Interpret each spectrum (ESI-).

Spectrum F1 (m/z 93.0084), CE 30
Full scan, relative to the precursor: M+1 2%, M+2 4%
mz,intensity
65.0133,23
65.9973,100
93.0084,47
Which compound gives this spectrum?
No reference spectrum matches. No confident formula. Mass differences fit HCN to 65.9973, CO to 65.0133. Retention time: 13.8 min.

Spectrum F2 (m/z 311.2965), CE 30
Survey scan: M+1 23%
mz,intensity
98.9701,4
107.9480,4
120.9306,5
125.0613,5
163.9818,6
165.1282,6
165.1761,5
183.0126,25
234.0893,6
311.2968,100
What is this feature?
Best ion formula, uncertain: C20H39O2-. A better scan would help confirm this. Retention time: 14.4 min.

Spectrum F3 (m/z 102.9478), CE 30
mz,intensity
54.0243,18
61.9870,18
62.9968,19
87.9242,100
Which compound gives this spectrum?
Reads as inorganic or metal-containing ion. Estimated probability 0.65. Retention time: 7.2 min.

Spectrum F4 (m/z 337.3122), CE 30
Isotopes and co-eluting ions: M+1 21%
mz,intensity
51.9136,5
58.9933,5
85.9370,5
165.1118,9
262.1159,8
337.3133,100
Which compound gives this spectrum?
Best ion formula, uncertain: C22H41O2-. A better scan would help confirm this. Retention time: 14.6 min.

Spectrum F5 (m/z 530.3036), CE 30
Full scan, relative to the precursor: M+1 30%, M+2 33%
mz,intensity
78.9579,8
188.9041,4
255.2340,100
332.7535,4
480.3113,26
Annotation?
Likely the lipid LPC 16:0 (C24H50NO7P, [M+Cl]-). Estimated probability 0.83. Retention time: 7.9 min.
Peak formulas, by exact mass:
- 255.2340 = C16H31O2-

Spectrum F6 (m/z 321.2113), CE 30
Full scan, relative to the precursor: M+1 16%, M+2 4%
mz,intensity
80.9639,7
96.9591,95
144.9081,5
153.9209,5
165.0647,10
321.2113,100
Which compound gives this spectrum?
Best ion formula, uncertain: C16H33O4S-. This ion alone may not settle the call. Retention time: 12.7 min.

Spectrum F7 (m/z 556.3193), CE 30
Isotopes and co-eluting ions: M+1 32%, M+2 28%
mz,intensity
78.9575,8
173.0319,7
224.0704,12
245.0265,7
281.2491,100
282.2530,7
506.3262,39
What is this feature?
Tentatively the lipid LPC 18:1 (C26H52NO7P, [M+Cl]-). Estimated probability 0.56. Retention time: 8.2 min.
Peak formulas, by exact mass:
- 281.2491 = C18H33O2-

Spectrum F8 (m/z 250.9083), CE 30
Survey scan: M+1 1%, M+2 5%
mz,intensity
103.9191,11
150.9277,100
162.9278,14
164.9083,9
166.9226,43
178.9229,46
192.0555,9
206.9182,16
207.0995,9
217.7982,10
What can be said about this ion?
Reads as inorganic or metal-containing ion. Estimated probability 0.80. Retention time: 18.0 min.

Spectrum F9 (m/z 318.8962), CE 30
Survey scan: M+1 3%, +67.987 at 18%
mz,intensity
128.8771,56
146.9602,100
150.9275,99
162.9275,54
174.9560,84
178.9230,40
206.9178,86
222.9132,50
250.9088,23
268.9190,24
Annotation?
Reads as inorganic or metal-containing ion. Estimated probability 0.80. Retention time: 15.8 min.

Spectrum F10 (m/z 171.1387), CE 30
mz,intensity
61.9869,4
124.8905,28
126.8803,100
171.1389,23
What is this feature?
Likely formula C10H20O2 ([M-H]-, ion C10H19O2-). Much of the strong signal is not assigned to this ion. The spectrum may be mixed. Retention time: 6.7 min.

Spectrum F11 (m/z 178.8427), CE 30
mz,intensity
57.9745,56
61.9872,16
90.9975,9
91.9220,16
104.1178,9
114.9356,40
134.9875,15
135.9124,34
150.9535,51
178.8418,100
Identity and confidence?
Reads as inorganic or metal-containing ion. Estimated probability 0.80. The spectrum may be mixed. Retention time: 8.3 min.

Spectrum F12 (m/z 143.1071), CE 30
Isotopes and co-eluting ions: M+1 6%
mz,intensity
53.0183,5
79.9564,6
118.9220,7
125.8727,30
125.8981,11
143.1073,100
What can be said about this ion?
Best ion formula, uncertain: C8H15O2-. Retention time: 16.4 min.

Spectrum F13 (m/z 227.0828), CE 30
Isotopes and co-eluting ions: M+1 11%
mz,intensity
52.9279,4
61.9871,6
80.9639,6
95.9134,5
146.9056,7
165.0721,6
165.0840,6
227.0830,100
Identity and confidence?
Best ion formula, uncertain: C13H11N2O2-. Retention time: 11.7 min.

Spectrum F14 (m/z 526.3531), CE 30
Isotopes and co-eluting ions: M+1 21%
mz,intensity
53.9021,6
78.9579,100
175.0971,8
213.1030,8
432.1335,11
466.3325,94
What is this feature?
Ion formula C25H53NO8P-; adduct and structure open. A better scan would help confirm this. Retention time: 8.2 min.

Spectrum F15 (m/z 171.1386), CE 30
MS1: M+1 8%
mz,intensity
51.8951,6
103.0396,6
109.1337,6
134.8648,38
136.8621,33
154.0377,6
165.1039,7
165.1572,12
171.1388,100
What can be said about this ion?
Best ion formula, uncertain: C10H19O2-. A better scan would help confirm this. Retention time: 15.1 min.

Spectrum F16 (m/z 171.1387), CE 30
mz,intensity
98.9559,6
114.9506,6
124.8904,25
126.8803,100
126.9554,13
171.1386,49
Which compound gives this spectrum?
Likely formula C10H20O2 ([M-H]-, ion C10H19O2-). Much of the strong signal is not assigned to this ion. The spectrum may be mixed. Retention time: 15.8 min.

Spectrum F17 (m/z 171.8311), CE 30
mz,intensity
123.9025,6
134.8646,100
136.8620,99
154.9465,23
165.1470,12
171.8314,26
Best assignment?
Reads as inorganic or metal-containing ion. A better scan would help confirm this. Estimated probability 0.78. The spectrum may be mixed. Retention time: 9.7 min.

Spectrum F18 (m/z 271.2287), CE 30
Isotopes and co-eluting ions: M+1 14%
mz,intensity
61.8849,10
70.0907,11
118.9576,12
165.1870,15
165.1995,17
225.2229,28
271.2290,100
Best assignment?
Best ion formula, uncertain: C16H31O3-. Retention time: 8.9 min.

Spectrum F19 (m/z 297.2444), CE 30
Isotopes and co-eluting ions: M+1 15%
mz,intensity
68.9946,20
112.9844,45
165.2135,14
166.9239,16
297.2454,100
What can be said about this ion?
Ion formula C18H33O3-; adduct and structure open. A better scan would help confirm this. Retention time: 8.3 min.

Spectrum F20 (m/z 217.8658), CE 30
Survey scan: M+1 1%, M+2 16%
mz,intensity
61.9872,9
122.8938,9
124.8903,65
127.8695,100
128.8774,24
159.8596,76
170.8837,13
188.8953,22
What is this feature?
Reads as inorganic or metal-containing ion. Estimated probability 0.80. Retention time: 18.0 min.

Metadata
Source: Homo sapiens
Acquired on: Thermo Q Exactive Orbitrap
Sample metadata: time: 24 h; material: cultured cells; strain: 5637 bladder cancer cell line; method: negative mode, reversed phase; treatment: normoxia (control); sample source: 5637 cells
Project: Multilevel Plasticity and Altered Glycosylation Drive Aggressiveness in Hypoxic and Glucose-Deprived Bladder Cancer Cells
